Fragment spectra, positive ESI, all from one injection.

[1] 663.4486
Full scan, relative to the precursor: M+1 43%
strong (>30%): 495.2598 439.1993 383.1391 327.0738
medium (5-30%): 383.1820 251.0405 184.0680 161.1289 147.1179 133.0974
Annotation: [M+H]+ of C42H63O4P, probably Tris(2,4-di-tert-butylphenyl)phosphate, CC(C)(C)c1ccc(OP(=O)(Oc2ccc(C(C)(C)C)cc2C(C)(C)C)Oc2ccc(C(C)(C)C)cc2C(C)(C)C)c(C(C)(C)C)c1. Likely class: Organic phosphoric acids and derivatives. This scan alone may not settle the call. Estimated probability 0.77. Elutes at 653 s. CE 51.
Ranked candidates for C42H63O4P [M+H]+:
  Tris(2,4-di-tert-butylphenyl)phosphate, CC(C)(C)c1ccc(OP(=O)(Oc2ccc(C(C)(C)C)cc2C(C)(C)C)Oc2ccc(C(C)(C)C)cc2C(C)(C)C)c(C(C)(C)C)c1 0.77
  tris(3,5-ditert-butylphenyl) phosphate, CC(C)(C)c1cc(OP(=O)(Oc2cc(C(C)(C)C)cc(C(C)(C)C)c2)Oc2cc(C(C)(C)C)cc(C(C)(C)C)c2)cc(C(C)(C)C)c1 0.03
  not listed 0.20

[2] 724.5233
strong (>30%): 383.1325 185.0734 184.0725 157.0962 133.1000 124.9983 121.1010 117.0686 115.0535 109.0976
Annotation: Ion formula probably C41H75NO7P+. Likely class: Glycerophospholipids. Estimated probability 0.84. Elutes at 655 s. CE 55.5.

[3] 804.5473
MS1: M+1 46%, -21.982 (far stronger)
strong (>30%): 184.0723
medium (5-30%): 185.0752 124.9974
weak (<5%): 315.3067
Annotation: [M+H]+ of PC 38:7, C46H78NO8P. This scan alone may not settle the call. Estimated probability 0.93. Elutes at 653 s. CE 61.9.

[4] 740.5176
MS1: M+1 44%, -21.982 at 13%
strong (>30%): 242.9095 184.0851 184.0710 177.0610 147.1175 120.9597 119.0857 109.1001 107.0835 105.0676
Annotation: Ion formula probably C41H75NO8P+. This scan alone may not settle the call. Elutes at 653 s. CE 57.

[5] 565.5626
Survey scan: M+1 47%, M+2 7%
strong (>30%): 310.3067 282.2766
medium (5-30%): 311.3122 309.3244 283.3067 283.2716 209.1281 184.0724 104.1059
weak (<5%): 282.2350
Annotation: Tentatively N-[2-(hexadecanoylamino)ethyl]octadecanamide, CCCCCCCCCCCCCCCCCC(=O)NCCNC(=O)CCCCCCCCCCCCCCC or a related isomer (C36H72N2O2, [M+H]+). Likely class: Fatty Acyls. Estimated probability 0.52. Elutes at 661 s. CE 43.
Ranked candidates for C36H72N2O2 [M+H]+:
  N-[2-(hexadecanoylamino)ethyl]octadecanamide, CCCCCCCCCCCCCCCCCC(=O)NCCNC(=O)CCCCCCCCCCCCCCC 0.43
  not listed 0.57

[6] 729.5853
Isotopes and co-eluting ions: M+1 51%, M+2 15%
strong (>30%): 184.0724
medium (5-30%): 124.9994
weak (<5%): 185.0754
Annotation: C41H82N2O6P+; most likely C41H81N2O6P as [M+H]+. No structure assigned. Likely class: Sphingolipids. Estimated probability 0.99. Elutes at 647 s. CE 55.9.

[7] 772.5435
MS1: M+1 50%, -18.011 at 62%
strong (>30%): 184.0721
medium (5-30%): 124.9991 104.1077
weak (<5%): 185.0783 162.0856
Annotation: Likely the lipid PC 34:3;O (C42H78NO9P, [M+H]+). Estimated probability 0.83. Elutes at 645 s. CE 59.

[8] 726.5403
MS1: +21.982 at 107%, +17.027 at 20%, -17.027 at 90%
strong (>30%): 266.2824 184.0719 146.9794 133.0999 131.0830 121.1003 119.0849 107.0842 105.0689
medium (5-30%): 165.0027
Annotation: Ion formula probably C41H77NO7P+. Likely class: Glycerophospholipids. Estimated probability 0.61. Elutes at 659 s. CE 56.

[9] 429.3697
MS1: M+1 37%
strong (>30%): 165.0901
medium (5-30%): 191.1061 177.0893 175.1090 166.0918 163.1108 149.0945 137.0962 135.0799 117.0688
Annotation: Composition C29H49O2+; not identified further. This scan alone may not settle the call. Estimated probability 0.94. Elutes at 650 s. CE 32.

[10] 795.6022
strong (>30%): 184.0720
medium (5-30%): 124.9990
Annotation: Likely the lipid PC O-38:5 (C46H84NO7P, [M+H]+). What was isolated is the M+1 isotope of that ion. Estimated probability 0.80. Elutes at 669 s. CE 61.

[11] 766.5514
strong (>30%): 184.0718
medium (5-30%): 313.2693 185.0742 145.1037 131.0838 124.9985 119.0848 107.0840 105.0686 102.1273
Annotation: Fragments with one fitting formula: 131.0838 C10H11+, 119.0848 C9H11+, 107.0840 C8H11+. Elutes at 660 s. CE 59.

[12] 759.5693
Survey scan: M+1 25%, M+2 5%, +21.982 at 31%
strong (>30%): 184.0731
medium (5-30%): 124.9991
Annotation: Likely the lipid PC 34:2 (C42H80NO8P, [M+H]+). What was isolated is the M+1 isotope of that ion. Estimated probability 0.77. Elutes at 652 s. CE 58.3.

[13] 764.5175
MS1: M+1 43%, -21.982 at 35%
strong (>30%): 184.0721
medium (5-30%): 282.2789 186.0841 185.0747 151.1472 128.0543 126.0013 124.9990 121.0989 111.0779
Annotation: Ion formula probably C43H75NO8P+. This scan alone may not settle the call. Estimated probability 0.75. Elutes at 653 s. CE 58.7.

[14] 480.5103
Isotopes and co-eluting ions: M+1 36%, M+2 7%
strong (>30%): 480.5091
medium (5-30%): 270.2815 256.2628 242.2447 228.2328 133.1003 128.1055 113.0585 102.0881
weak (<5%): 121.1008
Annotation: Likely N-hexadecylhexadecanamide, CCCCCCCCCCCCCCCCNC(=O)CCCCCCCCCCCCCCC or a close isomer (C32H65NO, [M+H]+). Elutes at 657 s. CE 36.

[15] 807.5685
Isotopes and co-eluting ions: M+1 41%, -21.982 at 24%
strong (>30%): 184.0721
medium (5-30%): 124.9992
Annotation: Likely the lipid PC 38:6 (C46H80NO8P, [M+H]+). What was isolated is the M+1 isotope of that ion. Estimated probability 0.88. Elutes at 653 s. CE 62.

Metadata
Species: Homo sapiens
Acquired on: Agilent 6550 QTOF
Material: follicular fluid
Method: RPLC positive mode
Sample: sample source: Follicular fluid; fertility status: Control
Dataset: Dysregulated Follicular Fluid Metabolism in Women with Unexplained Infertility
